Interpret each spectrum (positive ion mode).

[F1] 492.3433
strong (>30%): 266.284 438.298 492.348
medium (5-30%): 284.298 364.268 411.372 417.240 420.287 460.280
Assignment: Tentative formulas, best first: C25H51NO6P+ (60% of fragment height). RT = 2.0 min

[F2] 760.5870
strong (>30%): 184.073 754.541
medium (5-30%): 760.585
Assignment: Composition C42H83NO8P+; not identified further. Some main peaks are unassigned, so the spectrum may be mixed. RT = 5.6 min

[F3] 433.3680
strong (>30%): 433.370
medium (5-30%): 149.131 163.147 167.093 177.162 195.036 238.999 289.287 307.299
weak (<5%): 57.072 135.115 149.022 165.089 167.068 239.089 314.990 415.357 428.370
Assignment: Ion formula probably C28H49O3+. RT = 5.5 min

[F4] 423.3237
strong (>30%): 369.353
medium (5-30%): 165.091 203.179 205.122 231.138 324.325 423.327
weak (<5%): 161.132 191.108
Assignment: Ion formula probably C29H43O2+. This scan alone may not settle the call. Some main peaks are unassigned, so the spectrum may be mixed. RT = 4.6 min

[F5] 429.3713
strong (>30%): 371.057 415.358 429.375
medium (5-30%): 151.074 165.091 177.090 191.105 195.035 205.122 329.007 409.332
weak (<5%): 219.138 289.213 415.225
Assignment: Ion formula probably C29H49O2+. Possibly formed in the source. RT = 4.9 min.
Peak formulas, by exact mass: 429.375 = precursor | 415.358 = C28H47O2+ (CH2 lost) | 219.138 = C14H19O2+ | 205.122 = C13H17O2+ | 177.090 = C11H13O2+ | 165.091 = C10H13O2+

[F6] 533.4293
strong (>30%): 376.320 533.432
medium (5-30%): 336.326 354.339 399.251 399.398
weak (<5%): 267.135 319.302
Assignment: Tentative formulas, best first: C32H57N2O4+ (67% of fragment height). RT = 2.7 min

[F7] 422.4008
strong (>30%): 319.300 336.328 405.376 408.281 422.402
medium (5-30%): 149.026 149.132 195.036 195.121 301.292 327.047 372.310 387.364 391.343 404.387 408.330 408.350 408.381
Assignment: Precursor loses H2O + NH3 to 387.364. Fragments with one fitting formula: 149.132 C11H17+. RT = 4.3 min

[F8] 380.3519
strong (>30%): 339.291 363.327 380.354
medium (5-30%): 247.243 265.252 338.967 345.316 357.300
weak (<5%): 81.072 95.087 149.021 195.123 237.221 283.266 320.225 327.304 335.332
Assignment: Ion formula probably C24H46NO2+. RT = 2.8 min.
Peak formulas, by exact mass: 380.354 = precursor | 363.327 = C24H43O2+ (NH3 lost) | 345.316 = C24H41O+ (H2O + NH3 lost) | 335.332 = C23H43O+ (CH3NO lost) | 327.304 = C24H39+ (2 H2O + NH3 lost) | 265.252 = C18H33O+ | 247.243 = C18H31+ | 237.221 = C16H29O+

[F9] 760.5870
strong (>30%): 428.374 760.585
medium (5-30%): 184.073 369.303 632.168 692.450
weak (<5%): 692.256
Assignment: Probably PC 34:1, C42H82NO8P, as [M+H]+. RT = 2.3 min.
Peak formulas, by exact mass: 760.585 = precursor | 428.374 = C25H50NO4+ | 184.073 = C5H15NO4P+

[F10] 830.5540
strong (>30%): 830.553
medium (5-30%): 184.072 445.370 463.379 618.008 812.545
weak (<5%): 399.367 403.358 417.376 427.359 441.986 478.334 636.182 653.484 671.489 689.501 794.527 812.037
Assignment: Ion formula probably C44H81NO11P+. RT = 3.4 min.
Peak formulas, by exact mass: 830.553 = precursor | 812.545 = C44H79NO10P+ (H2O lost) | 463.379 = C29H51O4+ | 445.370 = C29H49O3+ | 427.359 = C29H47O2+ | 403.358 = C27H47O2+ | 184.072 = C5H15NO4P+

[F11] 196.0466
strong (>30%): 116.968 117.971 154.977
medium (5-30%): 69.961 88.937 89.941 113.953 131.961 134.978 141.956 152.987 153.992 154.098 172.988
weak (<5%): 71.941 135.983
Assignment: Reads as inorganic or metal-containing ion. RT = 2.3 min

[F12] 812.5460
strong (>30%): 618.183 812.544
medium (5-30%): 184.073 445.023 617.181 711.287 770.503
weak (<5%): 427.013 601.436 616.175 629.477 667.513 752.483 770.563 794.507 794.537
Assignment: Ion formula probably C44H79NO10P+. RT = 3.3 min

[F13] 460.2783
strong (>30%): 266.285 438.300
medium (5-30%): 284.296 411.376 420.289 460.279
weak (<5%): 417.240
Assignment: Composition C21H44NNaO6P+; not identified further. This ion alone may not settle the call. Some main peaks are unassigned, so the spectrum may be mixed. RT = 2.0 min

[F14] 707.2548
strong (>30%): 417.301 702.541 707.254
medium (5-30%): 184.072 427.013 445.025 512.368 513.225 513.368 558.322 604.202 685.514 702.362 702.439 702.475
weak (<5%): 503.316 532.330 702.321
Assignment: Ion formula probably C32H44NaO16+. Some main peaks are unassigned, so the spectrum may be mixed. RT = 2.0 min

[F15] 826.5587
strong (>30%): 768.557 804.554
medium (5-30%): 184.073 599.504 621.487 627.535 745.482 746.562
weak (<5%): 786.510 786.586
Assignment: Ion C45H81NO10P+, likely [M+H]+ of C45H80NO10P; structure open. Class: Glycerophospholipids. RT = 6.0 min.
Peak formulas, by exact mass: 768.557 = C43H79NO8P+ (C2H2O2 lost) | 745.482 = C43H70O8P+ (C2H11NO2 lost) | 627.535 = C41H71O4+ | 621.487 = C34H70O7P+ | 599.504 = C39H67O4+ | 184.073 = C5H15NO4P+

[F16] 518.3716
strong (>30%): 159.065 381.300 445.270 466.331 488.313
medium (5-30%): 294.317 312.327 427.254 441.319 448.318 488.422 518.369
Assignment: Composition C27H52NO8+; not identified further. This scan alone may not settle the call. RT = 2.9 min.
Peak formulas, by exact mass: 518.369 = precursor | 466.331 = C27H46O6+• | 441.319 = C25H45O6+ (C2H7NO2 lost) | 381.300 = C23H41O4+ | 312.327 = C20H42NO+ | 294.317 = C20H40N+ | 159.065 = C7H11O4+

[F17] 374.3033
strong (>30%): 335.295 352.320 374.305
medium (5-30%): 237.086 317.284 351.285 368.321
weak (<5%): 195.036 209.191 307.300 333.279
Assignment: Ion formula probably C22H41NNaO2+. This ion alone may not settle the call. RT = 2.4 min

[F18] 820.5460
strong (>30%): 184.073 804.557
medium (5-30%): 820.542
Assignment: Ion formula probably C46H79NO9P+. This scan alone may not settle the call. RT = 5.5 min

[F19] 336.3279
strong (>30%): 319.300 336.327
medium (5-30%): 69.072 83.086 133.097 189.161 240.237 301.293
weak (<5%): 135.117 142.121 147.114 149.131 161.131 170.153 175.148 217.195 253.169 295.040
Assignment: Ion formula probably C22H42NO+. RT = 3.7 min.
Peak formulas, by exact mass: 336.327 = precursor | 319.300 = C22H39O+ (NH3 lost) | 175.148 = C13H19+ | 170.153 = C10H20NO+ | 135.117 = C10H15+ | 83.086 = C6H11+

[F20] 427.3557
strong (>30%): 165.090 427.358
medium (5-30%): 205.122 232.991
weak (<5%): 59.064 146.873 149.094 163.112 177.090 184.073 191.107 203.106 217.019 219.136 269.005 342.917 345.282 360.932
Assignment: Tentative formulas, best first: C24H47N2O4+ (47% of fragment height). RT = 2.6 min

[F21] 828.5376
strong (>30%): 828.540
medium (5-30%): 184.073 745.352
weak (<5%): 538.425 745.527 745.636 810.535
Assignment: Ion formula probably C44H79NO11P+. RT = 3.8 min

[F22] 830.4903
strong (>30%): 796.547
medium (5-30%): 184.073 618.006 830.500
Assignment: Ion formula probably C44H74NNaO10P+. This ion alone may not settle the call. Some main peaks are unassigned, so the spectrum may be mixed. RT = 5.2 min

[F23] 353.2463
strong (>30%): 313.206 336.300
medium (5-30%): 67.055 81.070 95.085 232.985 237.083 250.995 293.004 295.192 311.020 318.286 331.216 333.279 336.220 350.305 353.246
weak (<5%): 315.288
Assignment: Fragments with one fitting formula: 95.085 C7H11+, 81.070 C6H9+. RT = 2.3 min

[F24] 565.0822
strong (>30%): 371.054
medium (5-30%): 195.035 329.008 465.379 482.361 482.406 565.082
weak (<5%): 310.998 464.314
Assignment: Tentative formulas, best first: C16H27N2O16P2+ (62% of fragment height). RT = 2.2 min

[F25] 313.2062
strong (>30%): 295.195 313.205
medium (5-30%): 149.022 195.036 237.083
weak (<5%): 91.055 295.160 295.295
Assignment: Precursor loses H2O to 295.195. Fragments with one fitting formula: 91.055 C7H7+. RT = 2.3 min

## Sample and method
Sample origin: Rattus norvegicus
Preparation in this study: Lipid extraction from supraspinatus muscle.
Sample metadata: time: 30 days after surgery; material: supraspinatus muscle; health: rotator cuff tear; setting: right shoulder
Study: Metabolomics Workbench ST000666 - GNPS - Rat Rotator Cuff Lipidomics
